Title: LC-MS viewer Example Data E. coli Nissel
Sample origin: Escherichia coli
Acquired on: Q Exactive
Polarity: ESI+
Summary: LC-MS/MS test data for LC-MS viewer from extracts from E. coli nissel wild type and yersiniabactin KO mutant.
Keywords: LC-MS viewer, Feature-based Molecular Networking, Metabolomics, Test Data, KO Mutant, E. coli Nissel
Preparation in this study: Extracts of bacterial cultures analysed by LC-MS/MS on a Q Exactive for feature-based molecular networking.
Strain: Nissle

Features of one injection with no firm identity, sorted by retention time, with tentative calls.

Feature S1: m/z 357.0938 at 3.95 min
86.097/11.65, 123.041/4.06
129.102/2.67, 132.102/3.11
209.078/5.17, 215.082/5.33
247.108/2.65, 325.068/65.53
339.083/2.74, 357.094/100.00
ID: Tentative composition C15H21N2O4S2+. (p = 0.71).
Assigned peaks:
  86.097: C5H12N+
  129.102: C6H13N2O+
  132.102: C6H14NO2+
  209.078: C7H17N2OS2+
  215.082: C12H11N2O2+
  247.108: C13H15N2O3+
  325.068: C14H17N2O3S2+ loss of CH4O
  339.083: C15H19N2O3S2+ loss of H2O
  357.094: C15H21N2O4S2+ precursor
Structure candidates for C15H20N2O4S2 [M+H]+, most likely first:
  bisdethiobis(methylthio)gliotoxin, CSC1(CO)C(=O)N2C3C(=CC=CC3O)CC2(SC)C(=O)N1C (0.07)
  COCCN1C(=S)N(c2ccccc2OC)C2CS(=O)(=O)CC21 (0.04)
  something else (0.89)

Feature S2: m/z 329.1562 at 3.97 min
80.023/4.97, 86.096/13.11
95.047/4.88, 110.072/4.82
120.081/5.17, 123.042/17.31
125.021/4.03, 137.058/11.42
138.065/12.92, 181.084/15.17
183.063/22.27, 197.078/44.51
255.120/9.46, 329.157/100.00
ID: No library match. No confident formula. By mass alone: 120.081 C8H10N+, 86.096 C5H12N+, 80.023 C3H2N3+.

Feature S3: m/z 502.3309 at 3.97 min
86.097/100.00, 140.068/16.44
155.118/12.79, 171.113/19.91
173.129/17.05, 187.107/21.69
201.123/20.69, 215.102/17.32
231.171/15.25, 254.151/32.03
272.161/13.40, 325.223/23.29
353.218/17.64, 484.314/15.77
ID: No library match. Candidate ion formulas, none certain: C25H48N3O5S+ 0.12. By mass alone: 171.113 C8H15N2O2+, 86.097 C5H12N+.

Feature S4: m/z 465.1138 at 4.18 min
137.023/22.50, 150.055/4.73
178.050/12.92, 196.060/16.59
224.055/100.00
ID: [M+H]+ of C20H20N2O11; best candidate, uncertain: 2,3-dihydroxy-N-benzoylserine dimer, O=C(NC(COC(=O)C(CO)NC(=O)c1cccc(O)c1O)C(=O)O)c1cccc(O)c1O. (p = 0.58).
Assigned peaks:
  137.023: C7H5O3+
  150.055: C8H8NO2+
  178.050: C9H8NO3+
  196.060: C9H10NO4+
  224.055: C10H10NO5+
Structure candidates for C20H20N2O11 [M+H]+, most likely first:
  2,3-dihydroxy-N-benzoylserine dimer, O=C(NC(COC(=O)C(CO)NC(=O)c1cccc(O)c1O)C(=O)O)c1cccc(O)c1O (0.58)
  something else (0.42)

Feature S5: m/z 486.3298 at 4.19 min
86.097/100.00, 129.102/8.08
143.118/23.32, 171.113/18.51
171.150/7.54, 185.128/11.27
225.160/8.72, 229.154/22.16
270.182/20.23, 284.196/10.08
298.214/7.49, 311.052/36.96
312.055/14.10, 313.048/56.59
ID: Ion C23H44N5O6+, likely [M+H]+ of C23H43N5O6; structure open. This scan alone may not settle the call. (p = 0.73).
Assigned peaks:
  86.097: C5H12N+
  129.102: C6H13N2O+
  143.118: C7H15N2O+
  171.113: C8H15N2O2+
  171.150: C9H19N2O+
  185.128: C9H17N2O2+
  225.160: C12H21N2O2+
  229.154: C11H21N2O3+
  270.182: C13H24N3O3+
  284.196: C14H26N3O3+

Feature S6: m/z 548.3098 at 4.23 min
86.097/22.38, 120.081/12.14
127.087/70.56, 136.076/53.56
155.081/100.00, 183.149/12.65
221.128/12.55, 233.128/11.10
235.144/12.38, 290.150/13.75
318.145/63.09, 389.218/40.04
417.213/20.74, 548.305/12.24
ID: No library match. No confident formula. By mass alone: 120.081 C8H10N+, 86.097 C5H12N+.

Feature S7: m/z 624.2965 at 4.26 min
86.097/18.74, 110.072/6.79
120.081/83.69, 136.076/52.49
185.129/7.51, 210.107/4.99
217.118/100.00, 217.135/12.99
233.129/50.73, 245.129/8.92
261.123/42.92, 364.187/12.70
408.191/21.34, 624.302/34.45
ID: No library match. No confident formula. By mass alone: 136.076 C8H10NO+, 120.081 C8H10N+, 86.097 C5H12N+.

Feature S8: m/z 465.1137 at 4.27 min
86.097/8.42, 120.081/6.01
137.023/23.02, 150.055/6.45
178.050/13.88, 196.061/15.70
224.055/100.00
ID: [M+H]+ of C20H20N2O11; best candidate, uncertain: 2,3-dihydroxy-N-benzoylserine dimer, O=C(NC(COC(=O)C(CO)NC(=O)c1cccc(O)c1O)C(=O)O)c1cccc(O)c1O. (p = 0.57).
Assigned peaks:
  86.097: C5H12N+
  120.081: C8H10N+
  137.023: C7H5O3+
  150.055: C8H8NO2+
  178.050: C9H8NO3+
  196.061: C9H10NO4+
  224.055: C10H10NO5+
Structure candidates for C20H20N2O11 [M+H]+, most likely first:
  2,3-dihydroxy-N-benzoylserine dimer, O=C(NC(COC(=O)C(CO)NC(=O)c1cccc(O)c1O)C(=O)O)c1cccc(O)c1O (0.57)
  something else (0.43)

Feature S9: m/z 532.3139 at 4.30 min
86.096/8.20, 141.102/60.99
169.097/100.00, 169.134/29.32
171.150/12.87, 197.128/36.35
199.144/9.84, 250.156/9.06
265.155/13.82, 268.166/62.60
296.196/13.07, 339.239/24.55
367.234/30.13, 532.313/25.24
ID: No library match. No confident formula. By mass alone: 171.150 C9H19N2O+, 86.096 C5H12N+.

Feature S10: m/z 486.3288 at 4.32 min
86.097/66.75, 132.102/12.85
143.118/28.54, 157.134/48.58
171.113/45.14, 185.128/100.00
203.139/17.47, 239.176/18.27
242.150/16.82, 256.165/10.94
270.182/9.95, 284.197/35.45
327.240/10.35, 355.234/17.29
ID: Ion C23H44N5O6+, likely [M+H]+ of C23H43N5O6; structure open. (p = 0.80).
Assigned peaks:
  86.097: C5H12N+
  132.102: C6H14NO2+
  143.118: C7H15N2O+
  157.134: C8H17N2O+
  171.113: C8H15N2O2+
  185.128: C9H17N2O2+
  203.139: C9H19N2O3+
  239.176: C13H23N2O2+
  242.150: C11H20N3O3+
  256.165: C12H22N3O3+
  270.182: C13H24N3O3+
  284.197: C14H26N3O3+
  327.240: C16H31N4O3+
  355.234: C17H31N4O4+

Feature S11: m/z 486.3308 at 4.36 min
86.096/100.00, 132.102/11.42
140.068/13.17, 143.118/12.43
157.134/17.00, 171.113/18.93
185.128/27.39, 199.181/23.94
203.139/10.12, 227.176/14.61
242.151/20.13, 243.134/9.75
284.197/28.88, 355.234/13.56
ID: Ion C23H44N5O6+, likely [M+H]+ of C23H43N5O6; structure open. (p = 0.80).
Assigned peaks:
  86.096: C5H12N+
  132.102: C6H14NO2+
  143.118: C7H15N2O+
  157.134: C8H17N2O+
  171.113: C8H15N2O2+
  185.128: C9H17N2O2+
  199.181: C11H23N2O+
  203.139: C9H19N2O3+
  227.176: C12H23N2O2+
  242.151: C11H20N3O3+
  243.134: C11H19N2O4+
  284.197: C14H26N3O3+
  355.234: C17H31N4O4+

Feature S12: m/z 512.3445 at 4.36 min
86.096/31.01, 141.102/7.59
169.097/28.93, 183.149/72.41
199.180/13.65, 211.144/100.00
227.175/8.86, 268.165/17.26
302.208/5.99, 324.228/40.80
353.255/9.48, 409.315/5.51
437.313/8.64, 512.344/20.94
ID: Ion C25H46N5O6+, likely [M+H]+ of C25H45N5O6; structure open. Likely class: Polypeptides. (p = 0.88).
Assigned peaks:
  86.096: C5H12N+
  141.102: C7H13N2O+
  169.097: C8H13N2O2+
  183.149: C10H19N2O+
  199.180: C11H23N2O+
  211.144: C11H19N2O2+
  227.175: C12H23N2O2+
  268.165: C13H22N3O3+
  302.208: C14H28N3O4+
  324.228: C17H30N3O3+
  353.255: C18H33N4O3+
  437.313: C23H41N4O4+ loss of C2H5NO2
  512.344: C25H46N5O6+ precursor

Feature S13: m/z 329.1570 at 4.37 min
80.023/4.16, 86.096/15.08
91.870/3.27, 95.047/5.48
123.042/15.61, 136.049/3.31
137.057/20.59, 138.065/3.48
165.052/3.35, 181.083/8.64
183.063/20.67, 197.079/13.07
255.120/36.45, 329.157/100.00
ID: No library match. No confident formula. By mass alone: 86.096 C5H12N+, 80.023 C3H2N3+.

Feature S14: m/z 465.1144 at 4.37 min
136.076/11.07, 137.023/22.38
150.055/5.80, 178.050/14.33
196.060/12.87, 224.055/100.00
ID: [M+H]+ of C20H20N2O11; best candidate, uncertain: 2,3-dihydroxy-N-benzoylserine dimer, O=C(NC(COC(=O)C(CO)NC(=O)c1cccc(O)c1O)C(=O)O)c1cccc(O)c1O. (p = 0.57).
Assigned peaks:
  136.076: C8H10NO+
  137.023: C7H5O3+
  150.055: C8H8NO2+
  178.050: C9H8NO3+
  196.060: C9H10NO4+
  224.055: C10H10NO5+
Structure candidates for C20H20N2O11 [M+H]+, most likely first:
  2,3-dihydroxy-N-benzoylserine dimer, O=C(NC(COC(=O)C(CO)NC(=O)c1cccc(O)c1O)C(=O)O)c1cccc(O)c1O (0.57)
  something else (0.43)

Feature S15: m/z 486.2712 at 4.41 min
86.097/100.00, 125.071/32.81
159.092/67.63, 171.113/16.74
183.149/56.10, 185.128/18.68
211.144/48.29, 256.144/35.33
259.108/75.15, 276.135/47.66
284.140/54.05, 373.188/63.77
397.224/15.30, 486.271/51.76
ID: Ion C25H36N5O5+, likely [M+H]+ of C25H35N5O5; structure open. (p = 0.77).
Assigned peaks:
  86.097: C5H12N+
  125.071: C6H9N2O+
  159.092: C10H11N2+
  171.113: C8H15N2O2+
  183.149: C10H19N2O+
  185.128: C9H17N2O2+
  211.144: C11H19N2O2+
  256.144: C15H18N3O+
  259.108: C14H15N2O3+
  276.135: C14H18N3O3+
  284.140: C16H18N3O2+
  373.188: C19H25N4O4+
  397.224: C22H29N4O3+ loss of C3H7NO2
  486.271: C25H36N5O5+ precursor

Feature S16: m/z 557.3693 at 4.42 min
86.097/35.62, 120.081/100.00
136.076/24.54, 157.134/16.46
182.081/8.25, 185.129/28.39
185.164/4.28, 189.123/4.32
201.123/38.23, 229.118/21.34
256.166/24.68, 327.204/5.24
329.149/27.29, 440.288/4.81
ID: Ion C26H49N6O7+, likely [M+H]+ of C26H48N6O7; structure open. Likely class: Polypeptides. This scan alone may not settle the call. (p = 0.85).
Assigned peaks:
  86.097: C5H12N+
  120.081: C8H10N+
  136.076: C8H10NO+
  157.134: C8H17N2O+
  182.081: C9H12NO3+
  185.129: C9H17N2O2+
  189.123: C8H17N2O3+
  201.123: C9H17N2O3+
  229.118: C10H17N2O4+
  256.166: C12H22N3O3+
  327.204: C15H27N4O4+
  440.288: C21H38N5O5+

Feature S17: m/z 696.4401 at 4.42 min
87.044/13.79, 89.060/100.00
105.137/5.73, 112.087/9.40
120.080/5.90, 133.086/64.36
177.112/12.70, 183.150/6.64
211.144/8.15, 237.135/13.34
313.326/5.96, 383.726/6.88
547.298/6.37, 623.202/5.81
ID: Likely HO-PEG15-OH, OCCOCCOCCOCCOCCOCCOCCOCCOCCOCCOCCOCCOCCOCCOCCO (C30H62O16, [M+NH4]+). (p = 0.85).
Assigned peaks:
  87.044: C4H7O2+
  89.060: C4H9O2+ (*CCOCCO)
  133.086: C6H13O3+ (*CCOCCOCCO)
  177.112: C8H17O4+ (*CCOCCOCCOCCO)
  237.135: C13H19NO3+•
Structure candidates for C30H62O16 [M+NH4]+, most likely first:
  HO-PEG15-OH, OCCOCCOCCOCCOCCOCCOCCOCCOCCOCCOCCOCCOCCOCCOCCO (0.85)
  something else (0.15)

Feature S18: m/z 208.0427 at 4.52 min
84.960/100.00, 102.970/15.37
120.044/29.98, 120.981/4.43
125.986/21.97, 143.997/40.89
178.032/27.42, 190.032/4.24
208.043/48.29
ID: Likely calcium adduct ion: CaC4H14N3O2S+. (p = 0.56)

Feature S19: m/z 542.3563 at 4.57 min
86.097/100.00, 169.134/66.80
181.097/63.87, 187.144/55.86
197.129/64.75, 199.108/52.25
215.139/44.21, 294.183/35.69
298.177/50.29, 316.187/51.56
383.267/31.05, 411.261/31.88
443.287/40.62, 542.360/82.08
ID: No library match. Candidate ion formulas, none certain: C26H48N5O7+ 0.17. By mass alone: 169.134 C9H17N2O+, 86.097 C5H12N+.

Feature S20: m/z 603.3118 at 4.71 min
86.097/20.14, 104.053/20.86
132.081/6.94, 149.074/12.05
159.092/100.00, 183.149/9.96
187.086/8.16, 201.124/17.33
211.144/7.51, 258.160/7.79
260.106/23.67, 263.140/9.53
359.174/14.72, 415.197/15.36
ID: Tentative composition C29H43N6O8+. (p = 0.58).
Assigned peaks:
  86.097: C5H12N+
  132.081: C9H10N+
  159.092: C10H11N2+
  183.149: C10H19N2O+
  187.086: C11H11N2O+
  201.124: C9H17N2O3+
  211.144: C11H19N2O2+
  258.160: C15H20N3O+
  260.106: C18H14NO+
  263.140: C14H19N2O3+
  359.174: C20H25NO5+•
  415.197: C21H27N4O5+

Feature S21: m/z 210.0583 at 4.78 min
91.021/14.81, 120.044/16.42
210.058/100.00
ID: [M+H]+ of C10H11NO2S; best candidate, uncertain: Aerugine, OCC1CSC(c2ccccc2O)=N1. Likely class: Phenols. (p = 0.61).
Assigned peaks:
  91.021: C3H7OS+
  120.044: C7H6NO+ loss of C3H6OS
  210.058: C10H12NO2S+ precursor
Structure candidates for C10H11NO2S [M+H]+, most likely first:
  Aerugine, OCC1CSC(c2ccccc2O)=N1 (0.61)
  something else (0.39)

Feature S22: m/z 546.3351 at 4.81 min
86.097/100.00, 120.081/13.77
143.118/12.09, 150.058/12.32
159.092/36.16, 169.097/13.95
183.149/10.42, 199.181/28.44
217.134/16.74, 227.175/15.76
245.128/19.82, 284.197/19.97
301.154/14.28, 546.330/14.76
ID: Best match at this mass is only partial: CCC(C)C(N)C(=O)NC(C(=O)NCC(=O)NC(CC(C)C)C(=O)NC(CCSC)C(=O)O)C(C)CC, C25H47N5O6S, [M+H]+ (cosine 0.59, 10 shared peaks). Candidate ion formulas, none certain: C30H48N3O4S+ 0.12. By mass alone: 159.092 C10H11N2+, 143.118 C7H15N2O+, 120.081 C8H10N+, 86.097 C5H12N+.

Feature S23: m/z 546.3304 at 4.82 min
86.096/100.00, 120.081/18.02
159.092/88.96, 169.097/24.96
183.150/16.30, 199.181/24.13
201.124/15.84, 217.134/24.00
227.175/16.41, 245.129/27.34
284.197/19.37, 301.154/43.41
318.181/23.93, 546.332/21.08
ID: Ion C28H44N5O6+, likely [M+H]+ of C28H43N5O6; structure open. (p = 0.74).
Assigned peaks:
  86.096: C5H12N+
  120.081: C8H10N+
  159.092: C10H11N2+
  169.097: C8H13N2O2+
  183.150: C10H19N2O+
  199.181: C11H23N2O+
  201.124: C9H17N2O3+
  217.134: C13H17N2O+
  227.175: C12H23N2O2+
  245.129: C14H17N2O2+
  284.197: C14H26N3O3+
  301.154: C17H21N2O3+
  318.181: C17H24N3O3+
  546.332: C28H44N5O6+ precursor

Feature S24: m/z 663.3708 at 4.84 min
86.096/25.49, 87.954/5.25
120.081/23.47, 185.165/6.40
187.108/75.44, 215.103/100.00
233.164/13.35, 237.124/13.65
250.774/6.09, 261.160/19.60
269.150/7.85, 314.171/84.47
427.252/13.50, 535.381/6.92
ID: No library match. No confident formula. By mass alone: 120.081 C8H10N+, 86.096 C5H12N+.

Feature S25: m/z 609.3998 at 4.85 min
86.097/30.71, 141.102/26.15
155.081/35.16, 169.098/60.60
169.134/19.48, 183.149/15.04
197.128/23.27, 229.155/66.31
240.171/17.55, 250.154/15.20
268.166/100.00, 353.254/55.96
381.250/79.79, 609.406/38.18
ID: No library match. No confident formula. By mass alone: 86.097 C5H12N+.

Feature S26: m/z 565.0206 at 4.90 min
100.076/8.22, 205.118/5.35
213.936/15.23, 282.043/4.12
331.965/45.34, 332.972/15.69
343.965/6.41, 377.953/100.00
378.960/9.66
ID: Reads as inorganic or metal-containing ion. (p = 0.80)

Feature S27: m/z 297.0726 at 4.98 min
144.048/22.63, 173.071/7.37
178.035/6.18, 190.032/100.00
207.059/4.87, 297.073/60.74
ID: Likely OCC1CSC(C2CSC(c3ccccc3O)=N2)N1 (C13H16N2O2S2, [M+H]+). Likely class: Phenols. (p = 0.78).
Assigned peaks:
  144.048: C6H10NOS+
  173.071: C10H9N2O+
  178.035: C6H12NOS2+
  190.032: C10H8NOS+
  207.059: C10H11N2OS+ loss of C3H6OS
  297.073: C13H17N2O2S2+ precursor
Structure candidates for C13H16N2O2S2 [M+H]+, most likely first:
  OCC1CSC(C2CSC(c3ccccc3O)=N2)N1 (0.78)
  something else (0.22)

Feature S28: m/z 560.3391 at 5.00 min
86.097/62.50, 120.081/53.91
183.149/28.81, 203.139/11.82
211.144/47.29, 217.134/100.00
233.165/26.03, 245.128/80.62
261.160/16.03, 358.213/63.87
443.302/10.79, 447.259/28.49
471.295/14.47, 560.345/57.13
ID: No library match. No confident formula. By mass alone: 120.081 C8H10N+, 86.097 C5H12N+.

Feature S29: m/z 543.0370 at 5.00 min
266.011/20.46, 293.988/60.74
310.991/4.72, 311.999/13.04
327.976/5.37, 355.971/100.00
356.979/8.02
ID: Reads as inorganic or metal-containing ion. (p = 0.80)
